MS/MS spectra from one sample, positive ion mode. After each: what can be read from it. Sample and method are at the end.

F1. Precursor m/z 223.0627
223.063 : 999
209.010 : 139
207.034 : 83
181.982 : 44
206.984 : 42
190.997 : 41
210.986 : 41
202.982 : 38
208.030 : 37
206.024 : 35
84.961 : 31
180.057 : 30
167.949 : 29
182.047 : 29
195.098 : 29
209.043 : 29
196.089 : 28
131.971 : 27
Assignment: Likely siloxane background ion. A better scan would help confirm this. Confidence 0.93. It comes off at 286 s.

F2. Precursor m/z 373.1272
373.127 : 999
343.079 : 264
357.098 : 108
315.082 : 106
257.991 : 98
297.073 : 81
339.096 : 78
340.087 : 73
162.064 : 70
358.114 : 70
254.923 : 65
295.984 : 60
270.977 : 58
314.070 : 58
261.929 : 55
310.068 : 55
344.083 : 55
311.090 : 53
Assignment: Tentative composition C20H21O7+. It comes off at 295 s.

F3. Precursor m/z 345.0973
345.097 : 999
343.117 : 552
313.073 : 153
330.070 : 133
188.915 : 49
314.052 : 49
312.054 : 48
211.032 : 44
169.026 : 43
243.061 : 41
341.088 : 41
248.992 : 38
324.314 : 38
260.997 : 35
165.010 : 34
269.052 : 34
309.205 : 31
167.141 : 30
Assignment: The ion is C18H17O7+. A better scan would help confirm this. It comes off at 295 s.

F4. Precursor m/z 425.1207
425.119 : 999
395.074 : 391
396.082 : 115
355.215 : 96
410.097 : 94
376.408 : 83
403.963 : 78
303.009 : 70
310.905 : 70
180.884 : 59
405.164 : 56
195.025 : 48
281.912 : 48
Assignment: C21H22NaO8+; most likely C21H22O8 as [M+Na]+. No structure assigned. Confidence 0.81. It comes off at 317 s.
Peaks: 195.025: C7H8NaO5+ | 303.009: C12H8NaO8+ (loss of C9H14) | 395.074: C19H16NaO8+ (loss of C2H6) | 425.119: C21H22NaO8+ precursor

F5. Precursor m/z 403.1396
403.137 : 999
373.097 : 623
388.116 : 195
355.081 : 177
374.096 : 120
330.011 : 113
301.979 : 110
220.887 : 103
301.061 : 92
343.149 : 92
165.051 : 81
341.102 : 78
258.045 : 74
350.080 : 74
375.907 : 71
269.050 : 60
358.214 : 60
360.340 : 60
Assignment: C21H23O8+; most likely C21H22O8 as [M+H]+. No structure assigned. It comes off at 319 s.

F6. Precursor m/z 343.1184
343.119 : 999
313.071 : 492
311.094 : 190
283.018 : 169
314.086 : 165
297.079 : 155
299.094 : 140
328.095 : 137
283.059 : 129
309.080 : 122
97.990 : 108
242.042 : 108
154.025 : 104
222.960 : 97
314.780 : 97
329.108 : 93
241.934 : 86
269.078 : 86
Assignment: The ion is C19H19O6+. A better scan would help confirm this. It comes off at 320 s.

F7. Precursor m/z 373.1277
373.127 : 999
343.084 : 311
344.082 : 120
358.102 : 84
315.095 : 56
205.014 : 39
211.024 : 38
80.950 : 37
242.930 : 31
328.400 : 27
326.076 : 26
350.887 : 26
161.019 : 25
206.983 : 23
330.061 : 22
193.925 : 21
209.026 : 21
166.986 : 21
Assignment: C20H21O7+; most likely C20H20O7 as [M+H]+. No structure assigned. It comes off at 343 s.

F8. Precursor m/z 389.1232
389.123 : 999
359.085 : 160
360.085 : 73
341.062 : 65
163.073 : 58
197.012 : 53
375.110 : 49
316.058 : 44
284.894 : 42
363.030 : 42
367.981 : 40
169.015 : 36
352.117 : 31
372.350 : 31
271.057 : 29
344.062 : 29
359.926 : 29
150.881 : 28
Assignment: The ion is C20H21O8+. A better scan would help confirm this. It comes off at 361 s.

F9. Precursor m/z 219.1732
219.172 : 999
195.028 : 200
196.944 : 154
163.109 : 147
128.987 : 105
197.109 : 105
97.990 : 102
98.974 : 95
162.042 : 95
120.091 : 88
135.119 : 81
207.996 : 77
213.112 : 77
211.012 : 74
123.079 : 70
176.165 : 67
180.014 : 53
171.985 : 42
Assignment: Tentative composition C15H23O+. A better scan would help confirm this. It comes off at 455 s.

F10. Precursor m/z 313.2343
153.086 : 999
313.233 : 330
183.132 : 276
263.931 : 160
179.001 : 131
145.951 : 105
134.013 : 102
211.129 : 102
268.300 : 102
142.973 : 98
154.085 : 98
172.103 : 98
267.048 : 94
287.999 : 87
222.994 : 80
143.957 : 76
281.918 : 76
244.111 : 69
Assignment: The ion is C16H34NaO4+. This ion alone may not settle the call. Much of the strong signal is not assigned to this ion. It comes off at 471 s.

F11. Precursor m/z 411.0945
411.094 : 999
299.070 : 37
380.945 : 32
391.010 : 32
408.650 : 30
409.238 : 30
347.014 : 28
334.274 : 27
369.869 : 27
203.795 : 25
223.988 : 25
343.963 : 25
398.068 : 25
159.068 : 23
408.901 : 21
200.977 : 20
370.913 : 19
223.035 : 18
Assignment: Tentative composition C20H15F3N2NaO3+. This ion alone may not settle the call. It comes off at 480 s.

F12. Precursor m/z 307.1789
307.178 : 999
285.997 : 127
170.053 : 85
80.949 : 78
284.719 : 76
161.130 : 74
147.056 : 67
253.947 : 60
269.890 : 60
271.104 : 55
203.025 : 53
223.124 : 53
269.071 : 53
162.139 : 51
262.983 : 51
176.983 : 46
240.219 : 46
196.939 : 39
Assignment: Tentative composition C20H23N2O+. It comes off at 493 s.

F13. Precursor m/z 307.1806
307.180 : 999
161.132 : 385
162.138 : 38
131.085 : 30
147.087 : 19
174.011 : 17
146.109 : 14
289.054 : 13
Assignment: The ion is C20H23N2O+. Likely class: Diazanaphthalenes. A better scan would help confirm this. Confidence 0.98. It comes off at 494 s.
Peaks: 131.085: C10H11+ (loss of C10H12N2O) | 161.132: C12H17+ (loss of C8H6N2O) | 307.180: C20H23N2O+ precursor

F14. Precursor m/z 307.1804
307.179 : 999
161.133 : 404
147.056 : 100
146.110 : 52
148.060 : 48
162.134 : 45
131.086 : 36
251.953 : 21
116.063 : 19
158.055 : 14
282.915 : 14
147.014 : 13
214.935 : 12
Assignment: The ion is C20H23N2O+. A better scan would help confirm this. Confidence 0.98. It comes off at 496 s.
Peaks: 131.086: C10H11+ (loss of C10H12N2O) | 147.056: C8H7N2O+ (loss of C12H16) | 161.133: C12H17+ (loss of C8H6N2O) | 307.179: C20H23N2O+ precursor

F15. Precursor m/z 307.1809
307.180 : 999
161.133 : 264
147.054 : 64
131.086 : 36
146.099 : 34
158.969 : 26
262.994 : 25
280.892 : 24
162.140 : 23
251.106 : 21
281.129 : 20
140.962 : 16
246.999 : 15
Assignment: The ion is C20H23N2O+. Likely class: Diazanaphthalenes. A better scan would help confirm this. Confidence 0.98. It comes off at 497 s.
Peaks: 131.086: C10H11+ (loss of C10H12N2O) | 147.054: C8H7N2O+ (loss of C12H16) | 161.133: C12H17+ (loss of C8H6N2O) | 307.180: C20H23N2O+ precursor

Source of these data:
Source: Citrus sinensis
Acquired on: maXis 4G
Study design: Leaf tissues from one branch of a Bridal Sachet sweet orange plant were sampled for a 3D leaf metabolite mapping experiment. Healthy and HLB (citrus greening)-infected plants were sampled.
Material: leaf
Extract: ethanol (100%)
Dataset: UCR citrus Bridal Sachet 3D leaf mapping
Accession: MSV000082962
